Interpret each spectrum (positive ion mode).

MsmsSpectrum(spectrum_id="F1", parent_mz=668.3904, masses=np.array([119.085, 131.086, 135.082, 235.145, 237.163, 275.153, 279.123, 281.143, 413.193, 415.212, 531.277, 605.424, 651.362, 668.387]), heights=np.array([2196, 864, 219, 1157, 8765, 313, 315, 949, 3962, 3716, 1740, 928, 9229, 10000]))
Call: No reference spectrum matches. No confident formula. Low-mass fragments fit 131.086 C10H11+, 119.085 C9H11+. RT 247 s.

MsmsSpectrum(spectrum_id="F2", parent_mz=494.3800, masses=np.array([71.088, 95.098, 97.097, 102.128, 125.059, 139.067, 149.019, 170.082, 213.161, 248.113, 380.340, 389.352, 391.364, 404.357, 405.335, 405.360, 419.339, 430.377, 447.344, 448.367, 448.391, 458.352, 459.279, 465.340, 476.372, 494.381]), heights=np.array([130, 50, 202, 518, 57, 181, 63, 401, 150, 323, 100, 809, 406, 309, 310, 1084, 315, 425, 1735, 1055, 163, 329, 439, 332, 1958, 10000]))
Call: Best ion formula, uncertain: C29H52NO5+. A better scan would help confirm this. RT 248 s.
Annotated peaks: 494.381 = precursor; 476.372 = C29H50NO4+ (H2O lost); 447.344 = C28H47O4+ (CH5NO lost); 419.339 = C26H45NO3+•; 405.360 = C26H47NO2+•; 405.335 = C26H45O3+ (C3H7NO2 lost); 170.082 = C8H12NO3+; 102.128 = C6H16N+

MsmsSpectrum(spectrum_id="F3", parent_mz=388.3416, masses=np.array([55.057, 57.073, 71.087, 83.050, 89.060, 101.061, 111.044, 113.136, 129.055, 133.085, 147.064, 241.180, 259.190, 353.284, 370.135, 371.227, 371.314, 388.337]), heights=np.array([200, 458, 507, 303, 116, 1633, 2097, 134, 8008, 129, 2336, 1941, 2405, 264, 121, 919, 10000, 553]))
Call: Likely Di(2-ethylhexyl) adipate, CCCCC(CC)COC(=O)CCCCC(=O)OCC(CC)CCCC or a close isomer (C22H42O4, [M+NH4]+). Class: Fatty Acyls. RT 256 s.
Annotated peaks: 388.337 = precursor; 371.314 = C22H43O4+ (NH3 lost); 259.190 = C14H27O4+ (C8H19N lost); 147.064 = C6H11O4+; 129.055 = C6H9O3+; 111.044 = C6H7O2+
Structure candidates for C22H42O4 [M+NH4]+, most likely first: Di(2-ethylhexyl) adipate, CCCCC(CC)COC(=O)CCCCC(=O)OCC(CC)CCCC 0.45; Dioctyl adipate, CCCCCCCCOC(=O)CCCCC(=O)OCCCCCCCC 0.07; something else 0.48

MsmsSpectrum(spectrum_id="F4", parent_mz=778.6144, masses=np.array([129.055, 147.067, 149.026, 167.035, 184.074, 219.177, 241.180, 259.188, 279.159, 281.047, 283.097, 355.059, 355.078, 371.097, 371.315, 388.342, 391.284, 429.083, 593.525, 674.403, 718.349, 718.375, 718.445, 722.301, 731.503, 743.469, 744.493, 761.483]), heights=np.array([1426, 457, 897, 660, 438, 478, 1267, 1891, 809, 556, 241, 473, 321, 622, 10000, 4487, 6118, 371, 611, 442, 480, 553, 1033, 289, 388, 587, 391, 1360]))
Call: Best ion formula, uncertain: C46H84NO8+. This ion alone may not settle the call. RT 258 s.
Annotated peaks: 391.284 = C24H39O4+; 388.342 = C22H46NO4+; 371.315 = C22H43O4+; 279.159 = C16H23O4+; 259.188 = C14H27O4+; 241.180 = C14H25O3+; 129.055 = C6H9O3+

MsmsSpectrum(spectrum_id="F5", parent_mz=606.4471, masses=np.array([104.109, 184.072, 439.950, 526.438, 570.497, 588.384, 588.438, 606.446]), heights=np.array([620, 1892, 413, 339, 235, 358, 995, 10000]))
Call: Ion C32H65NO7P+, likely [M+H]+ of C32H64NO7P; structure open. Class: Glycerophospholipids. RT 259 s.
Annotated peaks: 606.446 = precursor; 588.438 = C32H63NO6P+ (H2O lost); 526.438 = C31H61NO3P+ (CH4O4 lost); 184.072 = C5H15NO4P+

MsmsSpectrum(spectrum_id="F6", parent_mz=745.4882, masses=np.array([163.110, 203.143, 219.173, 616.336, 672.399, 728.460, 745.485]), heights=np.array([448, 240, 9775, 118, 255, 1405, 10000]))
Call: Tentatively CC(C)(C)c1cc(Cn2c(=O)n(Cc3cc(C(C)(C)C)c(O)c(C(C)(C)C)c3)c(=O)n(Cc3cc(C(C)(C)C)c(O)c(C(C)(C)C)c3)c2=O)ccc1O (C44H61N3O6, [M+NH4]+). Class: Benzene and substituted derivatives. RT 259 s.
Annotated peaks: 745.485 = precursor; 728.460 = C44H62N3O6+ (NH3 lost); 219.173 = C15H23O+
Structure candidates for C44H61N3O6 [M+NH4]+, most likely first: CC(C)(C)c1cc(Cn2c(=O)n(Cc3cc(C(C)(C)C)c(O)c(C(C)(C)C)c3)c(=O)n(Cc3cc(C(C)(C)C)c(O)c(C(C)(C)C)c3)c2=O)ccc1O 0.67; something else 0.33

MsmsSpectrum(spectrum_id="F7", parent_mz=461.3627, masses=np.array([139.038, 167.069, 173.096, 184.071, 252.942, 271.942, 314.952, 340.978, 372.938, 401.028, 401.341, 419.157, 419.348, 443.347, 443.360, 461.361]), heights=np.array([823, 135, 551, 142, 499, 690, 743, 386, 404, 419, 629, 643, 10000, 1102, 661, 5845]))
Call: Best ion formula, uncertain: C29H49O4+. A better scan would help confirm this. RT 261 s.

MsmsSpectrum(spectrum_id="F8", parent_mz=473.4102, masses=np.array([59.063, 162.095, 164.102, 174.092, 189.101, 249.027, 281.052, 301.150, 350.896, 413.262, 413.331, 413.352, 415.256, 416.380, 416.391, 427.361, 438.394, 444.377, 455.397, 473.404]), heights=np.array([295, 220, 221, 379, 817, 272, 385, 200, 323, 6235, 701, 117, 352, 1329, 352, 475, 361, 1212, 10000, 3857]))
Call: Best ion formula, uncertain: C30H53N2O2+. A better scan would help confirm this. RT 261 s.
Annotated peaks: 473.404 = precursor; 455.397 = C30H51N2O+ (H2O lost); 189.101 = C11H13N2O+

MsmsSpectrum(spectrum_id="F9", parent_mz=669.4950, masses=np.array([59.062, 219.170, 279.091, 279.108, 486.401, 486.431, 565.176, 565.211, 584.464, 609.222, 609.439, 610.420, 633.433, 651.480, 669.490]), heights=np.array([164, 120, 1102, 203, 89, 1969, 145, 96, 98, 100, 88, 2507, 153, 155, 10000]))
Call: Ion C35H71N2NaO6P+, likely [M+Na]+ of C35H71N2O6P; structure open. Class: Sphingolipids. RT 262 s.
Annotated peaks: 669.490 = precursor; 651.480 = C35H69N2NaO5P+ (H2O lost); 610.420 = C32H62NNaO6P+ (C3H9N lost); 486.431 = C32H56NO2+ (C3H15NNaO4P lost)

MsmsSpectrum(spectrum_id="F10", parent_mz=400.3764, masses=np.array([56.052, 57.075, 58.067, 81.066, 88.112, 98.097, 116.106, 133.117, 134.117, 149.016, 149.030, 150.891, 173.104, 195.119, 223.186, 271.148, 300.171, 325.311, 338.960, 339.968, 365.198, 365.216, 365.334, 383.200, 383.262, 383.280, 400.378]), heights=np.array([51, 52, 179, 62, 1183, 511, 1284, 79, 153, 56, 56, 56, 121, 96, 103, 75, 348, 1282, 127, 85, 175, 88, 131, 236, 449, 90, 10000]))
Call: Ion C24H50NO3+, likely [M+H]+ of C24H49NO3; structure open. Class: Fatty Acyls. A better scan would help confirm this. RT 264 s.
Annotated peaks: 400.378 = precursor; 325.311 = C21H41O2+ (C3H9NO lost); 134.117 = C6H16NO2+; 116.106 = C6H14NO+; 98.097 = C6H12N+; 88.112 = C5H14N+

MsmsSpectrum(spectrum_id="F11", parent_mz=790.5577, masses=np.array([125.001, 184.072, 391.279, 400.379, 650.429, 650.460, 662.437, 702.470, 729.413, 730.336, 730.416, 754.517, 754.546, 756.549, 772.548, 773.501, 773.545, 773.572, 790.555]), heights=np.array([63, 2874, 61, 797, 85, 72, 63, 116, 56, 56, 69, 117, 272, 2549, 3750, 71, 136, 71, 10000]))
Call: Best ion formula, uncertain: C42H81NO10P+. RT 265 s.
Annotated peaks: 790.555 = precursor; 772.548 = C42H79NO9P+ (H2O lost); 400.379 = C24H50NO3+; 184.072 = C5H15NO4P+

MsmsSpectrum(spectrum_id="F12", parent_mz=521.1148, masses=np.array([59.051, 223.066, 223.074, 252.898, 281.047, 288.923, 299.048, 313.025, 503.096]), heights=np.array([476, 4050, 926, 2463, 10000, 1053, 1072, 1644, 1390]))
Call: Reads as siloxane background ion. A better scan would help confirm this. RT 266 s.

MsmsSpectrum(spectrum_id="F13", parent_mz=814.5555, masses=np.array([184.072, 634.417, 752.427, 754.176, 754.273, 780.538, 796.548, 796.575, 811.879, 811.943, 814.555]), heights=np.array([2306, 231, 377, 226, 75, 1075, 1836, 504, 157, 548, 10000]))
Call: Ion C44H81NO10P+, likely [M+H]+ of C44H80NO10P; structure open. A better scan would help confirm this. RT 273 s.
Annotated peaks: 814.555 = precursor; 796.548 = C44H79NO9P+ (H2O lost); 184.072 = C5H15NO4P+

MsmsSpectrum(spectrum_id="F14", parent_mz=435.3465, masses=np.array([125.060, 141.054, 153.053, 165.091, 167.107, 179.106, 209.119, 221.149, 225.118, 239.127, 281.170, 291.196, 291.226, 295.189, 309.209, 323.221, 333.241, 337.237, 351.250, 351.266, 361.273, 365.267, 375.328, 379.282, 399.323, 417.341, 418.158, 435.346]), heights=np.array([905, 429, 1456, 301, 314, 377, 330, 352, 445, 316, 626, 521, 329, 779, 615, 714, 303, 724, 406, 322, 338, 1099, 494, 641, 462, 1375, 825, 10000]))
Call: Best ion formula, uncertain: C27H47O4+. A better scan would help confirm this. RT 275 s.
Annotated peaks: 435.346 = precursor; 399.323 = C27H43O2+ (2 H2O lost); 379.282 = C23H39O4+ (C4H8 lost); 365.267 = C22H37O4+ (C5H10 lost); 361.273 = C23H37O3+ (C4H10O lost); 351.266 = C25H35O+ (C2H12O3 lost); 351.250 = C21H35O4+ (C6H12 lost); 337.237 = C20H33O4+ (C7H14 lost); 333.241 = C21H33O3+ (C6H14O lost); 323.221 = C19H31O4+ (C8H16 lost); 295.189 = C17H27O4+ (C10H20 lost); 291.196 = C18H27O3+ (C9H20O lost); 239.127 = C13H19O4+ (C14H28 lost); 179.106 = C11H15O2+; 167.107 = C10H15O2+; 165.091 = C10H13O2+; 153.053 = C8H9O3+; 141.054 = C7H9O3+; 125.060 = C7H9O2+

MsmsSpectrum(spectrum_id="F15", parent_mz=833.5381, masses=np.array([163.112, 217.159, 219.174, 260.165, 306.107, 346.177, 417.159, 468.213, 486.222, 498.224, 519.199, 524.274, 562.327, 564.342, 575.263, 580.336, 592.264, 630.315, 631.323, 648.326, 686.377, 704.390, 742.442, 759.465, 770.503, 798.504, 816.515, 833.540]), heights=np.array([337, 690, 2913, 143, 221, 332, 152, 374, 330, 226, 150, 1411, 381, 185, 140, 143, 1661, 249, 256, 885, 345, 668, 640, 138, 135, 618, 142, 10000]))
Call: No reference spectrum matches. No confident formula. Losses from the precursor: H2O + NH3 to 798.504. Low-mass fragments fit 163.112 C11H15O+. RT 278 s.

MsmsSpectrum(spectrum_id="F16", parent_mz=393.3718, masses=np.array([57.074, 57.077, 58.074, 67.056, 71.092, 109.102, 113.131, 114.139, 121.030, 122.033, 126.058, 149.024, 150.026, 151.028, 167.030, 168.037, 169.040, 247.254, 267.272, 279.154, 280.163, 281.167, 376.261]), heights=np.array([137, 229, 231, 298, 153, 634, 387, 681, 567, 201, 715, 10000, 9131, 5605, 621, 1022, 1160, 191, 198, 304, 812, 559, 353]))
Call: Best ion formula, uncertain: C26H49O2+. This ion alone may not settle the call. Some main peaks are unassigned, so the spectrum may be mixed. RT 278 s.

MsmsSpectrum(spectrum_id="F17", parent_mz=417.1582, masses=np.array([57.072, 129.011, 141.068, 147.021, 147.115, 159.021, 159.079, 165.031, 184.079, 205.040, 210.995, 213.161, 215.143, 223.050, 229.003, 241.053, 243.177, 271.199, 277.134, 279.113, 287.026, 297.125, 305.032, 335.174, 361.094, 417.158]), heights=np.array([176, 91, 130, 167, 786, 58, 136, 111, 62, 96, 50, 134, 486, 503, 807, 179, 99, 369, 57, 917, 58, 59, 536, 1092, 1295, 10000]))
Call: Ion C19H31O6P2+, likely [M+H]+ of C19H30O6P2; structure open. RT 279 s.
Annotated peaks: 417.158 = precursor; 361.094 = C15H23O6P2+ (C4H8 lost); 305.032 = C11H15O6P2+ (C8H16 lost); 229.003 = C5H11O6P2+ (C14H20 lost); 215.143 = C15H19O+; 159.079 = C11H11O+; 147.021 = C5H8O3P+; 141.068 = C4H14O3P+
Structure candidates for C19H30O6P2 [M+H]+, most likely first: CC(C)(C)c1ccc(OP2OCC3(COP(O)OC3)CO2)c(C(C)(C)C)c1 0.49; something else 0.51

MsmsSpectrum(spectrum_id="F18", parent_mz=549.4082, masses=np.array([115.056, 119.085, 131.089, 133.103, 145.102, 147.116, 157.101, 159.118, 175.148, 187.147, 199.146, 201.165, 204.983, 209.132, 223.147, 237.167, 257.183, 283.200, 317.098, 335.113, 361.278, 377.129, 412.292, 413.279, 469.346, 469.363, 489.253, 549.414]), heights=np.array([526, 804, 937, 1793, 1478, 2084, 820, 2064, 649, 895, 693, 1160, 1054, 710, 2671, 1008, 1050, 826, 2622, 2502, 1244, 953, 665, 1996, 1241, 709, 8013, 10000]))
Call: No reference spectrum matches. No confident formula. Low-mass fragments fit 157.101 C12H13+, 147.116 C11H15+, 145.102 C11H13+, 119.085 C9H11+. RT 280 s.

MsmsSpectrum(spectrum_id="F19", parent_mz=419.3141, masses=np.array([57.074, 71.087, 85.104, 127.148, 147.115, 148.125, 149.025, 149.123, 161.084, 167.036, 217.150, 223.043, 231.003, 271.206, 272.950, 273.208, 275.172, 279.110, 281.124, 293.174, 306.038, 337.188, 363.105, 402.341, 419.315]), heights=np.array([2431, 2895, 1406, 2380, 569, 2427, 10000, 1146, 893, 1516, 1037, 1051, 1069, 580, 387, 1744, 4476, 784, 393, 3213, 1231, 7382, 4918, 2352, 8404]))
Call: The ion is C26H43O4+. RT 281 s.

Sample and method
Source: Homo sapiens
Clinical group: metabolic syndrome
Time: visit 3
Material: plasma
Study: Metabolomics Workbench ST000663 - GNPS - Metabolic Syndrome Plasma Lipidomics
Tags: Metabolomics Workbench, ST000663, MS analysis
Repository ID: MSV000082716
